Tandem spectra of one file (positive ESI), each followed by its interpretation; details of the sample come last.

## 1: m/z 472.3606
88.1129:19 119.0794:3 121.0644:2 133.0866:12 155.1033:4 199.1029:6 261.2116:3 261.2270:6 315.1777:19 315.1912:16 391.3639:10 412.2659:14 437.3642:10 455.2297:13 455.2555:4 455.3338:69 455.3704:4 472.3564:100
Precursor loses NH3 to 455.3338. Low-mass fragments fit 133.0866 C6H13O3+, 88.1129 C5H14N+. Possible markers: 133.0866 (polyethylene glycol unit). Formula: undetermined. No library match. Observed at 113 s.

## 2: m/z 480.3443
62.0609:2 104.1067:2 155.0068:2 181.0240:2 184.0738:2 216.0640:2 240.0944:1 247.2350:1 265.2491:3 308.2950:7[C20H38NO+ (C4H13O5P lost)] 339.2884:100[C21H39O3+ (C3H12NO3P lost)] 419.2536:7 462.2965:38 463.3828:1 478.7986:2
Best ion formula, uncertain: C24H51NO6P+. Observed at 113 s.

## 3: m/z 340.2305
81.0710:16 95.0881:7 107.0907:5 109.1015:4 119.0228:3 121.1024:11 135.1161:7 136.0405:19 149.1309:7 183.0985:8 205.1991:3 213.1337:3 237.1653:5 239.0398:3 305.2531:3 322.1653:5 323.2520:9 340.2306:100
Low-mass fragments fit 135.1161 C10H15+, 109.1015 C8H13+. Formula: undetermined. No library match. Observed at 114 s.

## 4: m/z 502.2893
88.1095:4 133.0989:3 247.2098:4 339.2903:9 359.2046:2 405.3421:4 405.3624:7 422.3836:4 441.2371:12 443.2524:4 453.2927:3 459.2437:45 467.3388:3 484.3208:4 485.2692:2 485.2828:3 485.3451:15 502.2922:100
Best ion formula, uncertain: C23H46NNaO7P+. This scan alone may not settle the call. Observed at 115 s.

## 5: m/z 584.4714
85.1008:1[C6H13+] 89.0618:2 104.1084:1 131.1048:1 133.0913:1 177.1133:2 185.1915:1 229.2159:6[C14H29O2+] 273.2434:2[C16H33O3+] 317.2581:1 375.3107:4 433.3521:1 509.4027:1[C27H57O8+ (C3H9NO lost)] 548.3022:1 548.3245:1 567.4471:13[C30H63O9+ (NH3 lost)] 582.6041:1 584.4704:100[precursor]
Best ion formula, uncertain: C30H66NO9+. This spectrum alone may not be enough to confirm it. Observed at 116 s.
Possible structures for C30H62O9 [M+NH4]+ (probability): CCCCCCCCCCCCCCOCCOCCOCCOCCOCCOCCOCCOCCO 23%; other 77%

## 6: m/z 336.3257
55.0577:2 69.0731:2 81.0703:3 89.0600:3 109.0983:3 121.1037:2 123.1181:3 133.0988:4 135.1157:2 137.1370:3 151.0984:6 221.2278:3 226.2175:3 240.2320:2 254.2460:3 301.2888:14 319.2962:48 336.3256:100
Best ion formula, uncertain: C22H42NO+. Observed at 119 s.

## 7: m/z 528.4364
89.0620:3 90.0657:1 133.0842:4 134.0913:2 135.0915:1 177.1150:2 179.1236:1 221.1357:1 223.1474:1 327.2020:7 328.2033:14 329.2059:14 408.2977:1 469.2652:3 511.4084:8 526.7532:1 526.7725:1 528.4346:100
Best ion formula, uncertain: C27H60NO8+. What was isolated is the M+2 isotope of that ion. Observed at 120 s.

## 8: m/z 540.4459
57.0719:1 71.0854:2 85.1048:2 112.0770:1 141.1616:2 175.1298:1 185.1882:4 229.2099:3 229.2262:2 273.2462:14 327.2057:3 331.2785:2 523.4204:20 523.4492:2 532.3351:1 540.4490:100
Precursor loses NH3 to 523.4204. Low-mass fragments fit 71.0854 C5H11+. Formula: undetermined. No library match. Observed at 121 s.

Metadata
Source: Homo sapiens
Strain: HuH-7 Lok
Medium: delipidated serum DMEM
Time: 24 h
Treatment: oleic acid 200 uM
Genotype: GCKR P446L overexpression
Material: cultured hepatoma cells
Method: positive mode QTOF lipidomics
Project: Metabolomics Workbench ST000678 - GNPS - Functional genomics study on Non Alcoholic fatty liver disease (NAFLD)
